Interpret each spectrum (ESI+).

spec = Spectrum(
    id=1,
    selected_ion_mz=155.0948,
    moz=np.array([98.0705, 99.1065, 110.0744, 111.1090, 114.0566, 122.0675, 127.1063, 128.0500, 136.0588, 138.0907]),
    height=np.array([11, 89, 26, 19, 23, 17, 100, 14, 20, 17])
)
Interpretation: Mass differences fit CH3NO to 110.0744. By mass alone: 114.0566 C5H8NO2+. No formula scored well. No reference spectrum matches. It comes off at 6.6 min.

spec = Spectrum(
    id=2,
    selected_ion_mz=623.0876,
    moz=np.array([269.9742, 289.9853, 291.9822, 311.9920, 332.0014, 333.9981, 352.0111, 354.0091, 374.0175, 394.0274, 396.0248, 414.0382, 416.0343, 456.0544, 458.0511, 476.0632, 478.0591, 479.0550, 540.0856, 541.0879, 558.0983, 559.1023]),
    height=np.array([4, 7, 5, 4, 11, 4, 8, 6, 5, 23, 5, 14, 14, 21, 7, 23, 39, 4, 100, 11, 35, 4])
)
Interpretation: Tentative formulas, best first: C18H29N2O18P2+ 0.09. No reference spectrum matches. It comes off at 7.1 min.

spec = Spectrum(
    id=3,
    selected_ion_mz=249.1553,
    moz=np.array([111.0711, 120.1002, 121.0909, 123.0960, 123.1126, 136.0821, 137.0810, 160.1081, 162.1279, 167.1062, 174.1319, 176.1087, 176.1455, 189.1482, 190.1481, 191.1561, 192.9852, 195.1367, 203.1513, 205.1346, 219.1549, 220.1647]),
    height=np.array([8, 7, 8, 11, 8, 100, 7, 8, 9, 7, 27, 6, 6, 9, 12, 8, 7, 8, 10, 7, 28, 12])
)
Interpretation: Mass differences fit CH2O2 to 203.1513. By mass alone: 120.1002 C5H14NO2+. No formula scored well. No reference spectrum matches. It comes off at 7.3 min.

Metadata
Species named by the depositors: Colostethus panamansis
MS platform: maXis
Extract: ethyl acetate
Setting: dorsal skin
Medium: R2A broth
Dataset: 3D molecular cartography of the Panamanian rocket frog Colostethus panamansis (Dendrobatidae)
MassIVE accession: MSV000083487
